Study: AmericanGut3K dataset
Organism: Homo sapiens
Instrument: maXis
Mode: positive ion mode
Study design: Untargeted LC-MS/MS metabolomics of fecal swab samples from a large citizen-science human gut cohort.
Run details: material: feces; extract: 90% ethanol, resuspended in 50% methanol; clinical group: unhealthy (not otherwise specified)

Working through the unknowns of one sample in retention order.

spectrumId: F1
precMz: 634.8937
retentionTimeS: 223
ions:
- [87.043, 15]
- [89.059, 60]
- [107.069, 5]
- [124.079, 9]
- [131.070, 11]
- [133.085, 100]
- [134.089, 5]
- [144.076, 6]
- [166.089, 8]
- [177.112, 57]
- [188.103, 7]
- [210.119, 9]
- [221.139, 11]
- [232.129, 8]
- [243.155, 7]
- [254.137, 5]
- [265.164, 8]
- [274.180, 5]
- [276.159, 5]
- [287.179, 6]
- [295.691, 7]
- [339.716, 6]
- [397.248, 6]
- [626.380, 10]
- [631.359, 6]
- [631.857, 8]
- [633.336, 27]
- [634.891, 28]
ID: By mass alone: 131.070 C6H11O3+, 89.059 C4H9O2+, 87.043 C4H7O2+.

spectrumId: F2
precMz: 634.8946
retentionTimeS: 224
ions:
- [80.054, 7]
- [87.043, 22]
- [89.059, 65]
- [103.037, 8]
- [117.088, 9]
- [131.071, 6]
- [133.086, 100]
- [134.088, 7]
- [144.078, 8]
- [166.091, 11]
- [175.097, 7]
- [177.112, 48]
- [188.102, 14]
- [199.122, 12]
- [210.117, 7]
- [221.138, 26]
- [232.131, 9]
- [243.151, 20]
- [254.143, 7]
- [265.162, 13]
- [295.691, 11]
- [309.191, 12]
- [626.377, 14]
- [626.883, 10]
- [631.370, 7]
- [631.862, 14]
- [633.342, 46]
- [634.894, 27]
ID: By mass alone: 133.086 C6H13O3+, 89.059 C4H9O2+.

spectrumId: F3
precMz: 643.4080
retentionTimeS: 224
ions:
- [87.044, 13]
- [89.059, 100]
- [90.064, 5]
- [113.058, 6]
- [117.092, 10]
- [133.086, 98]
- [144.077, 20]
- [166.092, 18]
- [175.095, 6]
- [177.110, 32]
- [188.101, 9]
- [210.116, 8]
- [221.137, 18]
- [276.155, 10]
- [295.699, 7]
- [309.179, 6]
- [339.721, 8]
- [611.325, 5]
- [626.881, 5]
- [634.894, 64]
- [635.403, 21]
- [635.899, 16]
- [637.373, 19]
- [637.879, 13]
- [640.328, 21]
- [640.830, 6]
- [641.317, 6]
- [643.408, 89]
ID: By mass alone: 89.059 C4H9O2+, 87.044 C4H7O2+.

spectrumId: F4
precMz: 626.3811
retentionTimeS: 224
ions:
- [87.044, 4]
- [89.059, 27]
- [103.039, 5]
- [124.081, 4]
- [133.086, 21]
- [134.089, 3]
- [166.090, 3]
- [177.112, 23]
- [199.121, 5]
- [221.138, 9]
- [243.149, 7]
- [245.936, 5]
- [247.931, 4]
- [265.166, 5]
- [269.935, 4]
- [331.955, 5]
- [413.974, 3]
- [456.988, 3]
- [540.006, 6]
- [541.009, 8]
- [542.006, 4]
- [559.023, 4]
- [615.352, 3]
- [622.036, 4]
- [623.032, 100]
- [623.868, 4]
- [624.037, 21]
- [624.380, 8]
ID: By mass alone: 133.086 C6H13O3+, 89.059 C4H9O2+.

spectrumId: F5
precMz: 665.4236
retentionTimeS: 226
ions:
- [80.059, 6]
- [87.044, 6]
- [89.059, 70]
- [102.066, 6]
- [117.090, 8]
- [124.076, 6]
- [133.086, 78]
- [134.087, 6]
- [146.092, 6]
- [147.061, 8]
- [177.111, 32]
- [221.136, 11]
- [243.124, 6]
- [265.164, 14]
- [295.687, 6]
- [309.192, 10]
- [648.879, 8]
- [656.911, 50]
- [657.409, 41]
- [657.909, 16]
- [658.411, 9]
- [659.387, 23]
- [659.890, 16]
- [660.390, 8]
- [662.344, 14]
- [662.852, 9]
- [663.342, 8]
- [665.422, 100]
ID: Ion formula probably C32H66KO11+. This scan alone may not settle the call. Estimated probability 0.69.
Candidates for C32H66O11 [M+K]+, with the chance of each: CCCCCCCCCCCCOCCOCCOCCOCCOCCOCCOCCOCCOCCOCCO, p=0.24; other, p=0.76

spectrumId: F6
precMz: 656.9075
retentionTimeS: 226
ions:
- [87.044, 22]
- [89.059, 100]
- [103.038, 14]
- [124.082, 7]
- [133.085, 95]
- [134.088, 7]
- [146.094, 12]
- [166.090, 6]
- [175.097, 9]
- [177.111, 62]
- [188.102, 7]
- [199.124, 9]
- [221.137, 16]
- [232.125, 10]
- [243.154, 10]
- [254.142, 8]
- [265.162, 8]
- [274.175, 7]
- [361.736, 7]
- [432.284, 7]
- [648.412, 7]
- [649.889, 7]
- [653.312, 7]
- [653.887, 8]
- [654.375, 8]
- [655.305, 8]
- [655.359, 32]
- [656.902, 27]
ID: By mass alone: 103.038 C4H7O3+, 89.059 C4H9O2+, 87.044 C4H7O2+.

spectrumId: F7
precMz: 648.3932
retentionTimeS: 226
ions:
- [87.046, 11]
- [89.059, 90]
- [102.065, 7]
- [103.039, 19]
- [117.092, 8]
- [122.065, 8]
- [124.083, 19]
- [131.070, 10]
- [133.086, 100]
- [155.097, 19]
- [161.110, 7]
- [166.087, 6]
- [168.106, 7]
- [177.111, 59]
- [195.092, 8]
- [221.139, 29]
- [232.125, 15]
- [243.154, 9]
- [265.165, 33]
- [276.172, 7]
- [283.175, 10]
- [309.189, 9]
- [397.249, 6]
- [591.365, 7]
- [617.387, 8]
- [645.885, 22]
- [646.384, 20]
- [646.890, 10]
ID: Ion formula probably C32H58NO12+. This scan alone may not settle the call. Estimated probability 0.80.

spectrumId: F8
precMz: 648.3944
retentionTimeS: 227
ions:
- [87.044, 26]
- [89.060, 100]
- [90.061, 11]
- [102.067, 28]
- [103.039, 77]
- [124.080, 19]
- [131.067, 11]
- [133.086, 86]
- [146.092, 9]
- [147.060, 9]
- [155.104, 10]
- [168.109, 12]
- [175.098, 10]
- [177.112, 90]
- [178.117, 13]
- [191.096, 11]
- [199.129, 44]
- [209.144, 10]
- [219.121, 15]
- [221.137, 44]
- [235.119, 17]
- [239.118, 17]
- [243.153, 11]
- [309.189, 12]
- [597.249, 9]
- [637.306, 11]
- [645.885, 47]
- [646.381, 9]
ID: Ion formula probably C32H58NO12+. Estimated probability 0.59.

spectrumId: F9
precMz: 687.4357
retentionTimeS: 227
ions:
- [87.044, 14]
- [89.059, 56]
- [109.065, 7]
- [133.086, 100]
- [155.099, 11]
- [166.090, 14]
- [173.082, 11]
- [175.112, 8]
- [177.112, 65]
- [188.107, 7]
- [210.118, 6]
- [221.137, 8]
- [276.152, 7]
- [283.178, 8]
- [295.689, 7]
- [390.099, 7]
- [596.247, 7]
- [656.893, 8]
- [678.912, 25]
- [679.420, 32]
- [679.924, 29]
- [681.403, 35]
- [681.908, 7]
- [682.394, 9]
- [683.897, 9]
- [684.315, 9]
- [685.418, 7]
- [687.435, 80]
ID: By mass alone: 133.086 C6H13O3+, 109.065 C7H9O+, 89.059 C4H9O2+, 87.044 C4H7O2+.

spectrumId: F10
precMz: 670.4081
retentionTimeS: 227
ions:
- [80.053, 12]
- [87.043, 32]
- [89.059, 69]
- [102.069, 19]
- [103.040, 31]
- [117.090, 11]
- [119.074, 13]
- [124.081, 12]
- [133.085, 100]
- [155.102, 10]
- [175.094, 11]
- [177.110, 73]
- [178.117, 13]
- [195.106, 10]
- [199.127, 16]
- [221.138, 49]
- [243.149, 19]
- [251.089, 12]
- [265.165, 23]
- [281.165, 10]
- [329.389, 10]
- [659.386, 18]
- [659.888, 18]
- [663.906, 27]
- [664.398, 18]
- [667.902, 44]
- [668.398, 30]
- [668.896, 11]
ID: By mass alone: 89.059 C4H9O2+, 87.043 C4H7O2+.

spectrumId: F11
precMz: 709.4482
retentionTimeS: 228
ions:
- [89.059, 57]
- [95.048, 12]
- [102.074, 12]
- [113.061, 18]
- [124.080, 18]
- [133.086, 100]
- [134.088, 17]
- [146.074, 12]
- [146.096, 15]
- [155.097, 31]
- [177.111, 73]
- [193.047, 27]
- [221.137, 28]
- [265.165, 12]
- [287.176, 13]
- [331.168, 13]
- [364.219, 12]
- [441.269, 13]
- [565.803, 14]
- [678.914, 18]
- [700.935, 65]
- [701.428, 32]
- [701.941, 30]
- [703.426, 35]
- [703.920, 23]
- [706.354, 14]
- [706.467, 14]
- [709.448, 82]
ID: Ion formula probably C34H65N2O13+. This ion alone may not settle the call.

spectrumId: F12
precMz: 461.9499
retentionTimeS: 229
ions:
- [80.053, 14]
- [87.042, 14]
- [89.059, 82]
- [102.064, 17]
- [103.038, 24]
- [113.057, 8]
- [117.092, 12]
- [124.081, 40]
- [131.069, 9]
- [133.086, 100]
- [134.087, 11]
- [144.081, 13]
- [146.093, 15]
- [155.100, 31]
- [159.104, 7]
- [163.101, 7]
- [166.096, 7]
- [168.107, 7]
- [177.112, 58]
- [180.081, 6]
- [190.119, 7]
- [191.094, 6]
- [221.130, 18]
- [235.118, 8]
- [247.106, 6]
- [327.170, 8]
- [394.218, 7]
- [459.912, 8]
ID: By mass alone: 166.096 C8H12N3O+, 103.038 C4H7O3+, 89.059 C4H9O2+.

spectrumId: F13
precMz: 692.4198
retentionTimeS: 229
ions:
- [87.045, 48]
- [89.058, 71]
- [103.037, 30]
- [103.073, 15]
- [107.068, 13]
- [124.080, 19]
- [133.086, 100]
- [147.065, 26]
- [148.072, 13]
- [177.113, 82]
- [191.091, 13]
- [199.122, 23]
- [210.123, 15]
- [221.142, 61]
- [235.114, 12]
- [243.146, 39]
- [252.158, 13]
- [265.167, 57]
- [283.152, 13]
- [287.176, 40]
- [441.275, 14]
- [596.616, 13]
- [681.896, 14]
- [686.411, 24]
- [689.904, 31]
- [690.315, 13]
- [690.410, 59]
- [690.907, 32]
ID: Ion formula probably C34H62NO13+. This scan alone may not settle the call.

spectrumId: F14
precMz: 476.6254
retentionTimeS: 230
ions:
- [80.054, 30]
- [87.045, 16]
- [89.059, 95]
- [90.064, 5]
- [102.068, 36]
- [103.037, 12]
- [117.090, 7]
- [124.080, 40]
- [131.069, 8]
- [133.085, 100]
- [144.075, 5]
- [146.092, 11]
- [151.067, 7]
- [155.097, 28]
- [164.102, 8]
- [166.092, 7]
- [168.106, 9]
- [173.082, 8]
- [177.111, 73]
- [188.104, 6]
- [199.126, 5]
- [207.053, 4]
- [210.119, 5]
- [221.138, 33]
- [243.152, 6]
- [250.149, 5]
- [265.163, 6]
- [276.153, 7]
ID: By mass alone: 89.059 C4H9O2+, 87.045 C4H7O2+.

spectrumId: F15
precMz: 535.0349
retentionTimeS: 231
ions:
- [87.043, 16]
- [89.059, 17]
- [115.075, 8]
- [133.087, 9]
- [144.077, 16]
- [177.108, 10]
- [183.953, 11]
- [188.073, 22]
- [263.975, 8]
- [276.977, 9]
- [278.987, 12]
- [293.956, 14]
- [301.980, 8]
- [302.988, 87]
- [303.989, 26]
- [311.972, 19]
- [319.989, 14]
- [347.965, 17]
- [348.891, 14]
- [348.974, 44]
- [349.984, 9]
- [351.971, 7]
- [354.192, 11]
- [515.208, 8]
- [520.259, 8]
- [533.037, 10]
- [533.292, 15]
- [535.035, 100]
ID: By mass alone: 89.059 C4H9O2+, 87.043 C4H7O2+.

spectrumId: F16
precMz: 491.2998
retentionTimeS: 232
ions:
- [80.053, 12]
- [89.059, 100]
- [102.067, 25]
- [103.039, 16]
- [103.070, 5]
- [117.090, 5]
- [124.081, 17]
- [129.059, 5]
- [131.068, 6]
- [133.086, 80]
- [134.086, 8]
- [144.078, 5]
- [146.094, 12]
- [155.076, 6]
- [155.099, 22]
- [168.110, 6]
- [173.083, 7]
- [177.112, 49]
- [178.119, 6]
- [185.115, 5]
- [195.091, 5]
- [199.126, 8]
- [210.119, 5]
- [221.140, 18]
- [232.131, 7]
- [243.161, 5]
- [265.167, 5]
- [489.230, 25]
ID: Ion formula probably C28H43O7+. This scan alone may not settle the call. Estimated probability 0.78.

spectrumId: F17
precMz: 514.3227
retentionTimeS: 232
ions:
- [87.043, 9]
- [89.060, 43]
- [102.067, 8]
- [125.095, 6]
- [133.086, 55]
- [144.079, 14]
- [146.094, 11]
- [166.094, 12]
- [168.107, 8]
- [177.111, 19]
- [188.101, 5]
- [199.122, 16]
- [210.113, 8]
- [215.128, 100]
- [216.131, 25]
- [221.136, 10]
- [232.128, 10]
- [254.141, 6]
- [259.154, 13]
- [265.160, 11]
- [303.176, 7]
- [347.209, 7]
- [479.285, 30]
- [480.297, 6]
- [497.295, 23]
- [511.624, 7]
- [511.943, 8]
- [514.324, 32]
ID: Mass differences fit NH3 to 497.295, H2O + NH3 to 479.285. Ion C23H48NO11+, likely [M+NH4]+ of C23H44O11; structure open. Estimated probability 0.89.
Candidates for C23H44O11 [M+NH4]+, with the chance of each: O=C(O)CCCCCCCC(=O)OCCOCCOCCOCCOCCOCCOCCO (in silico), p=0.18; other, p=0.82

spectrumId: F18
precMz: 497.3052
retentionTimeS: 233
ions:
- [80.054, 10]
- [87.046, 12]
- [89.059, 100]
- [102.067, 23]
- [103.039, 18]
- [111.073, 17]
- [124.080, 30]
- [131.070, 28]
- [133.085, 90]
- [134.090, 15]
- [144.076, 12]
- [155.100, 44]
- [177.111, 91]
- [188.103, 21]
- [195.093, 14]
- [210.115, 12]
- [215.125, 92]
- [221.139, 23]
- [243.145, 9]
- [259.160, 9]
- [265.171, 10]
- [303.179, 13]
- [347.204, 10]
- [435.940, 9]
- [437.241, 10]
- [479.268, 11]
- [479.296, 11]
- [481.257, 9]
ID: By mass alone: 103.039 C4H7O3+, 89.059 C4H9O2+.

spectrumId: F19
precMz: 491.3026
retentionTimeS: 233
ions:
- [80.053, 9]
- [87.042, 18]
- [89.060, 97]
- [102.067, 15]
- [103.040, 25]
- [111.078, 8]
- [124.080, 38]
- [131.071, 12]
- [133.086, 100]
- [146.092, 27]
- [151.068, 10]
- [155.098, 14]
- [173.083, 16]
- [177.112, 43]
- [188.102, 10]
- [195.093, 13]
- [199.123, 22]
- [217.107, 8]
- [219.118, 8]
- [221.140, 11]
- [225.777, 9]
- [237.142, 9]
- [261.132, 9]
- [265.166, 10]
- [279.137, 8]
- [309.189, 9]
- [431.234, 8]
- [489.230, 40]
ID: Ion formula probably C28H43O7+. This scan alone may not settle the call. Estimated probability 0.71.
